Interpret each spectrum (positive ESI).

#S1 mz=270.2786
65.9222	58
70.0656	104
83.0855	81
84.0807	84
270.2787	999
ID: C17H36NO+; most likely C17H35NO as [M+H]+. No structure assigned. Estimated probability 0.74. Eluted at 8.6 min.
Peaks:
270.2787 C17H36NO+ precursor
84.0807 C5H10N+ loss of C12H26O
83.0855 C6H11+ loss of C11H25NO
70.0656 C4H8N+
Structure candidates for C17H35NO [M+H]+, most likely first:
1-aminoheptadec-3-en-2-ol, CCCCCCCCCCCCCC=CC(O)CN: 12%
other: 88%

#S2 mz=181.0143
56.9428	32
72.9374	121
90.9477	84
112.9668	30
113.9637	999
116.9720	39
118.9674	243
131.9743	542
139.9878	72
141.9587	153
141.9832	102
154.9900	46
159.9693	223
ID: Reads as inorganic or metal-containing ion. Estimated probability 0.80. Eluted at 8.9 min.

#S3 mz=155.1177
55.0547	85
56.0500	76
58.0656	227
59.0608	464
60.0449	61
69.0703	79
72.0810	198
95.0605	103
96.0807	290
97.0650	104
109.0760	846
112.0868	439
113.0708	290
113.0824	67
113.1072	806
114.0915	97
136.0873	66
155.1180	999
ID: C8H15N2O+; most likely C8H14N2O as [M+H]+. No structure assigned. Estimated probability 0.74. Eluted at 11.7 min.
Peaks:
155.1180 C8H15N2O+ precursor
114.0915 C6H12NO+ loss of C2H3N
113.1072 C6H13N2+ loss of C2H2O
113.0708 C5H9N2O+ loss of C3H6
109.0760 C6H9N2+ loss of C2H6O
97.0650 C6H9O+ loss of C2H6N2
96.0807 C6H10N+ loss of C2H5NO
95.0605 C5H7N2+ loss of C3H8O
72.0810 C4H10N+ loss of C4H5NO
69.0703 C5H9+ loss of C3H6N2O
60.0449 C2H6NO+ loss of C6H9N
59.0608 C2H7N2+ loss of C6H8O
58.0656 C3H8N+ loss of C5H7NO
56.0500 C3H6N+ loss of C5H9NO
55.0547 C4H7+ loss of C4H8N2O

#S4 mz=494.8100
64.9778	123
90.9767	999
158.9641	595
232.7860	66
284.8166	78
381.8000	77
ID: Reads as inorganic or metal-containing ion. Estimated probability 0.80. Eluted at 11.8 min.

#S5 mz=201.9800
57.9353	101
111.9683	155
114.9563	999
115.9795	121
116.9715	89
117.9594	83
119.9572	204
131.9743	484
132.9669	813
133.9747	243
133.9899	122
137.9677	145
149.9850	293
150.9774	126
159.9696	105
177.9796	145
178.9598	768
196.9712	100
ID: Reads as inorganic or metal-containing ion. Estimated probability 0.80. Eluted at 11.9 min.

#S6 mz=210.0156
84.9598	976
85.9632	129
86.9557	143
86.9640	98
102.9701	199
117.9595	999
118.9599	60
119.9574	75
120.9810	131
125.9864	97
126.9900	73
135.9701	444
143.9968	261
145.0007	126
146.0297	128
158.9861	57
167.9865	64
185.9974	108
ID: Reads as inorganic or metal-containing ion. Estimated probability 0.80. Eluted at 11.9 min.

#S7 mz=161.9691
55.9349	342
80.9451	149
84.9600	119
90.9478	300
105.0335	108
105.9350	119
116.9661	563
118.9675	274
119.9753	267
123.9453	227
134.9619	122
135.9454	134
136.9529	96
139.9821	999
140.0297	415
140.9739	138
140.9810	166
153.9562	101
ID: Reads as inorganic or metal-containing ion. Estimated probability 0.80. Eluted at 12.5 min.

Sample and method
Sample origin: Homo sapiens
Instrument: Q Exactive
Time: 12:00 h
Extract: 80% methanol
Material: saliva
Data set: SEED - Saliva Dataset
